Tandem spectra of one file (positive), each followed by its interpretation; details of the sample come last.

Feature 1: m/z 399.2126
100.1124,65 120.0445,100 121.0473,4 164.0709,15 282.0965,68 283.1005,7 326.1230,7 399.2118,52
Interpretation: [M+H]+ of C19H30N2O7; best candidate, uncertain: CCN(CC)CCOC(=O)c1ccc(NC2OC(CO)C(O)C(O)C2O)cc1. Class: Benzene and substituted derivatives. Confidence 0.68. Retention 1.3 min.
Candidates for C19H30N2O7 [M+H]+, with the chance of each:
- CCN(CC)CCOC(=O)c1ccc(NC2OC(CO)C(O)C(O)C2O)cc1, p=0.68
- none of these, p=0.32
Peaks:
- 100.1124 = C6H14N+
- 120.0445 = C7H6NO+
- 164.0709 = C9H10NO2+
- 326.1230 = C15H20NO7+ loss of C4H11N
- 399.2118 = precursor

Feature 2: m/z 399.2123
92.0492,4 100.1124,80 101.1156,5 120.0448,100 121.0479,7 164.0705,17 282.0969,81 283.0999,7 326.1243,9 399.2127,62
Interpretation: [M+H]+ of C19H30N2O7; best candidate, uncertain: CCN(CC)CCOC(=O)c1ccc(NC2OC(CO)C(O)C(O)C2O)cc1. Class: Benzene and substituted derivatives. Confidence 0.68. Retention 1.3 min.
Candidates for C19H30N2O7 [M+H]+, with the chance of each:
- CCN(CC)CCOC(=O)c1ccc(NC2OC(CO)C(O)C(O)C2O)cc1, p=0.68
- none of these, p=0.32
Peaks:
- 92.0492 = C6H6N+
- 100.1124 = C6H14N+
- 120.0448 = C7H6NO+
- 164.0705 = C9H10NO2+
- 282.0969 = C13H16NO6+
- 326.1243 = C15H20NO7+ loss of C4H11N
- 399.2127 = precursor

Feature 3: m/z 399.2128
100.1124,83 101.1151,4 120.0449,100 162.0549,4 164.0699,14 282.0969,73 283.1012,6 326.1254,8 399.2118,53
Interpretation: [M+H]+ of C19H30N2O7; best candidate, uncertain: CCN(CC)CCOC(=O)c1ccc(NC2OC(CO)C(O)C(O)C2O)cc1. Class: Benzene and substituted derivatives. Confidence 0.68. Retention 1.3 min.
Candidates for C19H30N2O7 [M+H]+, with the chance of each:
- CCN(CC)CCOC(=O)c1ccc(NC2OC(CO)C(O)C(O)C2O)cc1, p=0.68
- none of these, p=0.32
Peaks:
- 100.1124 = C6H14N+
- 120.0449 = C7H6NO+
- 162.0549 = C9H8NO2+
- 282.0969 = C13H16NO6+
- 326.1254 = C15H20NO7+ loss of C4H11N
- 399.2118 = precursor

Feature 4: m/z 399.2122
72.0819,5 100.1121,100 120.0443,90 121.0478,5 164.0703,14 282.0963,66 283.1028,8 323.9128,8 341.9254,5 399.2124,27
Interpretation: [M+H]+ of C19H30N2O7; best candidate, uncertain: CCN(CC)CCOC(=O)c1ccc(NC2OC(CO)C(O)C(O)C2O)cc1. Class: Benzene and substituted derivatives. Confidence 0.68. Retention 1.3 min.
Candidates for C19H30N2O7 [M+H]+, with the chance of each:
- CCN(CC)CCOC(=O)c1ccc(NC2OC(CO)C(O)C(O)C2O)cc1, p=0.68
- none of these, p=0.32
Peaks:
- 72.0819 = C4H10N+
- 100.1121 = C6H14N+
- 120.0443 = C7H6NO+
- 164.0703 = C9H10NO2+
- 399.2124 = precursor

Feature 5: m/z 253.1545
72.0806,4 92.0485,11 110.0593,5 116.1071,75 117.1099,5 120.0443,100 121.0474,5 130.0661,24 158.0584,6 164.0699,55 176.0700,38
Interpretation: [M+H]+ of C13H20N2O3; best candidate, uncertain: hydroxyprocaine, CCN(CC)CCOC(=O)c1ccc(N)cc1O. Class: Benzene and substituted derivatives. A better scan would help confirm this. Confidence 0.52. Retention 1.4 min.
Candidates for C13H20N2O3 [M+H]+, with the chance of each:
- hydroxyprocaine, CCN(CC)CCOC(=O)c1ccc(N)cc1O, p=0.52
- 1-(diethylamino)ethyl 4-amino-2-hydroxybenzoate, CCN(CC)C(C)OC(=O)c1ccc(N)cc1O, p=0.04
- none of these, p=0.44
Peaks:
- 72.0806 = C4H10N+
- 116.1071 = C6H14NO+
- 120.0443 = C7H6NO+
- 130.0661 = C9H8N+

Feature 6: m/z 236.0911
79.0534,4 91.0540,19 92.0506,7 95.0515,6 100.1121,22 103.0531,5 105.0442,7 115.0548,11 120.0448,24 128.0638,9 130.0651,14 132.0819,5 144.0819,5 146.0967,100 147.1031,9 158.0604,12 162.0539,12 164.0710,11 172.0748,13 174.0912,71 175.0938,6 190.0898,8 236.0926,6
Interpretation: Ion C12H14NO4+, likely [M+H]+ of C12H13NO4; structure open. Confidence 0.88. Retention 1.4 min.
Peaks:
- 91.0540 = C7H7+
- 92.0506 = C6H6N+
- 115.0548 = C9H7+
- 120.0448 = C7H6NO+
- 130.0651 = C9H8N+
- 132.0819 = C9H10N+
- 144.0819 = C10H10N+ loss of C2H4O4
- 146.0967 = C10H12N+ loss of C2H2O4
- 158.0604 = C10H8NO+ loss of C2H6O3
- 164.0710 = C9H10NO2+ loss of C3H4O2
- 174.0912 = C11H12NO+ loss of CH2O3
- 236.0926 = precursor

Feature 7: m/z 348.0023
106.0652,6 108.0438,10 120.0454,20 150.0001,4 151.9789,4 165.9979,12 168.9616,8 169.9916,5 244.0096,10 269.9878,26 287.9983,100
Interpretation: Low-mass fragments fit 106.0652 C7H8N+. Tentative formulas, best first: C11H10NO10S+ 0.23. Retention 1.4 min.

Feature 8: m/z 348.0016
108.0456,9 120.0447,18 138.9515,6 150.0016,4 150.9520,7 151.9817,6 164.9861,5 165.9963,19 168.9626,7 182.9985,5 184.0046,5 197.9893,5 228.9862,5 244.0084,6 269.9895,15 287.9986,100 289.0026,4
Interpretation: Low-mass fragments fit 108.0456 C6H6NO+. Tentative formulas, best first: C11H10NO10S+ 0.31. Retention 1.4 min.

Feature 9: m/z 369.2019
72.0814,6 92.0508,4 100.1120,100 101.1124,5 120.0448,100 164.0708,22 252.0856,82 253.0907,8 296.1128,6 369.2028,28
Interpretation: [M+H]+ of C18H28N2O6, probably CCN(CC)CCOC(=O)c1ccc(NC2OCC(O)C(O)C2O)cc1. Class: Benzene and substituted derivatives. Confidence 0.72. Retention 1.4 min.
Candidates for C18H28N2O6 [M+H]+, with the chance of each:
- CCN(CC)CCOC(=O)c1ccc(NC2OCC(O)C(O)C2O)cc1, p=0.72
- none of these, p=0.28
Peaks:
- 72.0814 = C4H10N+
- 100.1120 = C6H14N+
- 120.0448 = C7H6NO+
- 164.0708 = C9H10NO2+
- 296.1128 = C14H18NO6+ loss of C4H11N
- 369.2028 = precursor

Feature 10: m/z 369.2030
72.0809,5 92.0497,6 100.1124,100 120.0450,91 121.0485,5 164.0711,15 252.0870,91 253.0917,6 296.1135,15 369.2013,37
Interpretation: [M+H]+ of C18H28N2O6, probably CCN(CC)CCOC(=O)c1ccc(NC2OCC(O)C(O)C2O)cc1. Class: Benzene and substituted derivatives. Confidence 0.72. Retention 1.4 min.
Candidates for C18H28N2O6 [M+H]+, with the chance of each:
- CCN(CC)CCOC(=O)c1ccc(NC2OCC(O)C(O)C2O)cc1, p=0.72
- none of these, p=0.28
Peaks:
- 72.0809 = C4H10N+
- 92.0497 = C6H6N+
- 100.1124 = C6H14N+
- 120.0450 = C7H6NO+
- 164.0711 = C9H10NO2+
- 252.0870 = C12H14NO5+
- 296.1135 = C14H18NO6+ loss of C4H11N
- 369.2013 = precursor

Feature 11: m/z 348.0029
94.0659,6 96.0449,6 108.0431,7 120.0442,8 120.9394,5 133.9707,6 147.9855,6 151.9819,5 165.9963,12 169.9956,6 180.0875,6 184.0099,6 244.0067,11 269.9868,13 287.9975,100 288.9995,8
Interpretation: Low-mass fragments fit 96.0449 C5H6NO+, 94.0659 C6H8N+. Retention 1.4 min.

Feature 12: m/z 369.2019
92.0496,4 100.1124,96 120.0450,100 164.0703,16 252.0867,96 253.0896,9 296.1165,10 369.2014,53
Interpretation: [M+H]+ of C18H28N2O6, probably CCN(CC)CCOC(=O)c1ccc(NC2OCC(O)C(O)C2O)cc1. Class: Benzene and substituted derivatives. Confidence 0.72. Retention 1.5 min.
Candidates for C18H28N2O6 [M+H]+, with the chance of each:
- CCN(CC)CCOC(=O)c1ccc(NC2OCC(O)C(O)C2O)cc1, p=0.72
- none of these, p=0.28
Peaks:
- 92.0496 = C6H6N+
- 100.1124 = C6H14N+
- 120.0450 = C7H6NO+
- 164.0703 = C9H10NO2+
- 252.0867 = C12H14NO5+
- 369.2014 = precursor

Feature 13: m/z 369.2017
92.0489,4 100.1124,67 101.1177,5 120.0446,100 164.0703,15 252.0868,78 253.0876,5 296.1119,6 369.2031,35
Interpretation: [M+H]+ of C18H28N2O6, probably CCN(CC)CCOC(=O)c1ccc(NC2OCC(O)C(O)C2O)cc1. Class: Benzene and substituted derivatives. Confidence 0.72. Retention 1.5 min.
Candidates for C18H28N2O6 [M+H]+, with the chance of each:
- CCN(CC)CCOC(=O)c1ccc(NC2OCC(O)C(O)C2O)cc1, p=0.72
- none of these, p=0.28
Peaks:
- 92.0489 = C6H6N+
- 100.1124 = C6H14N+
- 120.0446 = C7H6NO+
- 164.0703 = C9H10NO2+
- 252.0868 = C12H14NO5+
- 369.2031 = precursor

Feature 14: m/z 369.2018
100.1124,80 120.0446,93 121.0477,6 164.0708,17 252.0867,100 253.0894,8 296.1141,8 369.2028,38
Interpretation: [M+H]+ of C18H28N2O6, probably CCN(CC)CCOC(=O)c1ccc(NC2OCC(O)C(O)C2O)cc1. Class: Benzene and substituted derivatives. Confidence 0.72. Retention 1.5 min.
Candidates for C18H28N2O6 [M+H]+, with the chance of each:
- CCN(CC)CCOC(=O)c1ccc(NC2OCC(O)C(O)C2O)cc1, p=0.72
- none of these, p=0.28
Peaks:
- 100.1124 = C6H14N+
- 120.0446 = C7H6NO+
- 164.0708 = C9H10NO2+
- 252.0867 = C12H14NO5+
- 296.1141 = C14H18NO6+ loss of C4H11N
- 369.2028 = precursor

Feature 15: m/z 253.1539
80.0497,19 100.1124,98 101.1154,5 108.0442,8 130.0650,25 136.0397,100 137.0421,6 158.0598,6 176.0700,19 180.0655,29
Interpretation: [M+H]+ of C13H20N2O3; best candidate, uncertain: hydroxyprocaine, CCN(CC)CCOC(=O)c1ccc(N)cc1O. Class: Benzene and substituted derivatives. Confidence 0.57. Retention 1.5 min.
Candidates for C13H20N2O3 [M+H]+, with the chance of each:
- hydroxyprocaine, CCN(CC)CCOC(=O)c1ccc(N)cc1O, p=0.57
- 1-(diethylamino)ethyl 4-amino-2-hydroxybenzoate, CCN(CC)C(C)OC(=O)c1ccc(N)cc1O, p=0.04
- none of these, p=0.39
Peaks:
- 80.0497 = C5H6N+
- 100.1124 = C6H14N+
- 108.0442 = C6H6NO+
- 130.0650 = C9H8N+
- 136.0397 = C7H6NO2+
- 158.0598 = C10H8NO+ loss of C3H13NO2
- 180.0655 = C9H10NO3+ loss of C4H11N

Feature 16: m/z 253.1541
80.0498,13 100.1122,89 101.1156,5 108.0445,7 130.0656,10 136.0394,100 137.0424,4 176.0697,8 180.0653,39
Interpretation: [M+H]+ of C13H20N2O3; best candidate, uncertain: hydroxyprocaine, CCN(CC)CCOC(=O)c1ccc(N)cc1O. Class: Benzene and substituted derivatives. Confidence 0.57. Retention 1.5 min.
Candidates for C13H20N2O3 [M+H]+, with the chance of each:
- hydroxyprocaine, CCN(CC)CCOC(=O)c1ccc(N)cc1O, p=0.57
- 1-(diethylamino)ethyl 4-amino-2-hydroxybenzoate, CCN(CC)C(C)OC(=O)c1ccc(N)cc1O, p=0.04
- none of these, p=0.39
Peaks:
- 80.0498 = C5H6N+
- 100.1122 = C6H14N+
- 108.0445 = C6H6NO+
- 130.0656 = C9H8N+
- 136.0394 = C7H6NO2+
- 180.0653 = C9H10NO3+ loss of C4H11N

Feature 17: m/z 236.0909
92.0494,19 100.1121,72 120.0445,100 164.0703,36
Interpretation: Tentative composition C12H14NO4+. Confidence 0.56. Retention 1.5 min.
Peaks:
- 92.0494 = C6H6N+
- 120.0445 = C7H6NO+
- 164.0703 = C9H10NO2+ loss of C3H4O2

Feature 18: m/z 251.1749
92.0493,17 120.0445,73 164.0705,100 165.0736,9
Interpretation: Ion C14H23N2O2+, likely [M+H]+ of C14H22N2O2; structure open. Class: Benzene and substituted derivatives. Confidence 0.87. Retention 1.5 min.
Candidates, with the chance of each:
- naepaine, CCCCCNCCOC(=O)c1ccc(N)cc1 as [M+H]+, p=0.49
- 2-(4-aminobenzoyl)oxyethyl-diethyl-methylazanium, CC[N+](C)(CC)CCOC(=O)c1ccc(N)cc1 as [M]+, p=0.12
- CC[N+](C)(CC)CCOC(=O)c1cccc(N)c1 as [M]+ (in silico), p=0.04
- none of these, p=0.35
Peaks:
- 92.0493 = C6H6N+
- 120.0445 = C7H6NO+
- 164.0705 = C9H10NO2+ loss of C5H13N

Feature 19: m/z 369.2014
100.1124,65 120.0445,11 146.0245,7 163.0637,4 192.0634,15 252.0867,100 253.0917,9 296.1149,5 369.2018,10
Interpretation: [M+H]+ of C18H28N2O6, probably CCN(CC)CCOC(=O)c1ccc(NC2OCC(O)C(O)C2O)cc1. Class: Benzene and substituted derivatives. Confidence 0.70. Retention 1.5 min.
Candidates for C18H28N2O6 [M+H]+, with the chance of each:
- CCN(CC)CCOC(=O)c1ccc(NC2OCC(O)C(O)C2O)cc1, p=0.70
- none of these, p=0.30
Peaks:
- 100.1124 = C6H14N+
- 120.0445 = C7H6NO+
- 252.0867 = C12H14NO5+
- 296.1149 = C14H18NO6+ loss of C4H11N
- 369.2018 = precursor

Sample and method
MS platform: ESI-qQTOF Impact II
Study design: Streptomyces sp. BRA-346 was grown in four culture media (A1, TSB, TSBY, ISP2) to compare secondary metabolite production. Ethyl acetate extracts were analysed by UPLC-MS/MS, with medium-only controls and DMSO blanks. A1 was grown in two independent batches (C3 and C5).
Run details: extract: ethyl acetate crude extract; method: positive mode UPLC-MS/MS; run type: medium control; medium: A1
Dataset: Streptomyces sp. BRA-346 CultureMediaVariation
Tags: Marine Bacteria, Epoxyketone peptides, Proteasome inhibitors, Lipopeptides, Metabolomics, NP3_MS_Workflow
Repository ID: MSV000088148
